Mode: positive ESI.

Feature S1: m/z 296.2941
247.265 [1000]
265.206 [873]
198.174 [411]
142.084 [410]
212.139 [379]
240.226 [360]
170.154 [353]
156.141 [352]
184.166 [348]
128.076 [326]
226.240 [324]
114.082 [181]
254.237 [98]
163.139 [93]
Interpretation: Ion formula probably C19H38NO+. Some main peaks are unassigned, so the spectrum may be mixed. It comes off at 589 s.

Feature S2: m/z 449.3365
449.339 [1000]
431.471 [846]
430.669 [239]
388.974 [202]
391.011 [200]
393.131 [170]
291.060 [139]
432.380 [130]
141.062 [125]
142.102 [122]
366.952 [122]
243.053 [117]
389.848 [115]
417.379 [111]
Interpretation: Ion formula probably C26H45N2O4+. A better scan would help confirm this. Some main peaks are unassigned, so the spectrum may be mixed. It comes off at 699 s.

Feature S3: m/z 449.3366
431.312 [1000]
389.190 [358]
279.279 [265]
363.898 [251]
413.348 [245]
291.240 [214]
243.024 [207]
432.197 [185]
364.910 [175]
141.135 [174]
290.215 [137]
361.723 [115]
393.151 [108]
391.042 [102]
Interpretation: Ion formula probably C26H45N2O4+. A better scan would help confirm this. It comes off at 645 s.

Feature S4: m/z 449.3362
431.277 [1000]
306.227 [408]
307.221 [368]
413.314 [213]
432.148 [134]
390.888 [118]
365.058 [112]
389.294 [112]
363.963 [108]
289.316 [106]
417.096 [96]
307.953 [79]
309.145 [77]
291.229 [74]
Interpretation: Ion formula probably C26H45N2O4+. A better scan would help confirm this. It comes off at 676 s.

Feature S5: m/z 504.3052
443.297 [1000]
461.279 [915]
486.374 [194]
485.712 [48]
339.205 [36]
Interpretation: Ion formula C23H48NNaO7P+; adduct and structure open. A better scan would help confirm this. It comes off at 561 s.

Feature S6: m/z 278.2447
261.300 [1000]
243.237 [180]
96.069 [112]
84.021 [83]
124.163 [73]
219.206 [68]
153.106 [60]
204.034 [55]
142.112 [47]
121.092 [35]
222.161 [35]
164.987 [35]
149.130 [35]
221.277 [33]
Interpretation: Ion formula probably C16H33NNaO+. This ion alone may not settle the call. Some main peaks are unassigned, so the spectrum may be mixed. It comes off at 552 s.

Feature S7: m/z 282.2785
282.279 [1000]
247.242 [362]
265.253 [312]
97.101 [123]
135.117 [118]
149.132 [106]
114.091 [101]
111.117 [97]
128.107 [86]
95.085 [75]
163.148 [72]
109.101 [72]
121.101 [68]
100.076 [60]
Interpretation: Tentatively the lipid FA 18:1 amide (C18H35NO, [M+H]+). Confidence 0.61. It comes off at 659 s.
Peaks: 95.085 C7H11+ | 97.101 C7H13+ | 100.076 C5H10NO+ | 109.101 C8H13+ | 111.117 C8H15+ | 114.091 C6H12NO+ | 121.101 C9H13+ | 128.107 C7H14NO+ | 135.117 C10H15+ | 149.132 C11H17+ | 247.242 C18H31+ (H2O + NH3 lost) | 265.253 C18H33O+ (NH3 lost) | 282.279 C18H36NO+ precursor

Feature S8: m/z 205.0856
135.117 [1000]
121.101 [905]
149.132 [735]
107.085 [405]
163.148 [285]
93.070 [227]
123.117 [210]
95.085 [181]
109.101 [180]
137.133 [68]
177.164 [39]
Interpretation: Ion formula C12H13O3+; adduct and structure open. It comes off at 570 s.

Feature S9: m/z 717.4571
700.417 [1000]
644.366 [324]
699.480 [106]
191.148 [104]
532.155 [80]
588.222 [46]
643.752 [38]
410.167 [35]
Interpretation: Ion formula probably C42H61N4O6+. A better scan would help confirm this. It comes off at 632 s.

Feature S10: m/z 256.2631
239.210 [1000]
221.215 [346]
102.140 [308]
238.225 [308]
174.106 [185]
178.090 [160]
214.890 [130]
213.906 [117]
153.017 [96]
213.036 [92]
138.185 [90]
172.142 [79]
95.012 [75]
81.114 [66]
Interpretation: Ion formula probably C16H34NO+. A better scan would help confirm this. It comes off at 605 s.

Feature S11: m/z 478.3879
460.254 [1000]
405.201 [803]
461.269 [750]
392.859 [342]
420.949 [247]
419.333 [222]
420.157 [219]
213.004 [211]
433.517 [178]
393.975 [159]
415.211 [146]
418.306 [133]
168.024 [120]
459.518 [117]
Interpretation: Ion formula probably C29H52NO4+. A better scan would help confirm this. Some main peaks are unassigned, so the spectrum may be mixed. It comes off at 694 s.

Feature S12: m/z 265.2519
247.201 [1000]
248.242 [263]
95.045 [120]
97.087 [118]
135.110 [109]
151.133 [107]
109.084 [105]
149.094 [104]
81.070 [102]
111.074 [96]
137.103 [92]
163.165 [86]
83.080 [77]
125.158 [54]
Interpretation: Ion formula probably C18H33O+. A better scan would help confirm this. Some main peaks are unassigned, so the spectrum may be mixed. It comes off at 573 s.

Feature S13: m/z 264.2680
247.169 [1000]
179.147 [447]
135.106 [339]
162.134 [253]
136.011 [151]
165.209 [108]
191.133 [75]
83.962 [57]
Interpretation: Ion formula probably C18H34N+. A better scan would help confirm this. It comes off at 569 s.

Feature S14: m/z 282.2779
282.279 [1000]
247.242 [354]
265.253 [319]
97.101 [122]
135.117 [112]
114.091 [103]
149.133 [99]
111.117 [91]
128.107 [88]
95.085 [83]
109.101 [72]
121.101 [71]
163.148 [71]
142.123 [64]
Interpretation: Tentatively the lipid FA 18:1 amide (C18H35NO, [M+H]+). Confidence 0.61. It comes off at 566 s.
Peaks: 95.085 C7H11+ | 97.101 C7H13+ | 109.101 C8H13+ | 111.117 C8H15+ | 114.091 C6H12NO+ | 121.101 C9H13+ | 128.107 C7H14NO+ | 135.117 C10H15+ | 142.123 C8H16NO+ | 149.133 C11H17+ | 247.242 C18H31+ (H2O + NH3 lost) | 265.253 C18H33O+ (NH3 lost) | 282.279 C18H36NO+ precursor

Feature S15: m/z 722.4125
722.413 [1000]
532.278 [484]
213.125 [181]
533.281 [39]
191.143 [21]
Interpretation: [M+Na]+ of C42H57N3O6; best candidate, uncertain: Antioxidant TH-1790, Cc1cc(C(C)(C)C)c(O)c(C)c1Cn1c(=O)n(Cc2c(C)cc(C(C)(C)C)c(O)c2C)c(=O)n(Cc2c(C)cc(C(C)(C)C)c(O)c2C)c1=O. Confidence 0.57. It comes off at 635 s.
Peaks: 191.143 C13H19O+ | 213.125 C13H18NaO+ | 532.278 C29H39N3NaO5+ | 722.413 C42H57N3NaO6+ precursor
Possible structures for C42H57N3O6 [M+Na]+ (probability): 57% Antioxidant TH-1790, Cc1cc(C(C)(C)C)c(O)c(C)c1Cn1c(=O)n(Cc2c(C)cc(C(C)(C)C)c(O)c2C)c(=O)n(Cc2c(C)cc(C(C)(C)C)c(O)c2C)c1=O | 4% CCc1cc(Cn2c(=O)n(Cc3cc(CC)c(O)c(C(C)(C)C)c3)c(=O)n(Cc3cc(CC)c(O)c(C(C)(C)C)c3)c2=O)cc(C(C)(C)C)c1O | 4% CC(C)c1cc(Cn2c(=O)n(Cc3cc(C(C)C)c(O)c(C(C)C)c3)c(=O)n(Cc3cc(C(C)C)c(O)c(C(C)C)c3)c2=O)cc(C(C)C)c1O | 35% not listed

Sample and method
Organism: Homo sapiens
Sample: extract: modified Folch chloroform/methanol; method: LC-MS positive mode, Orbitrap Velos, CSH column; material: plasma
Project: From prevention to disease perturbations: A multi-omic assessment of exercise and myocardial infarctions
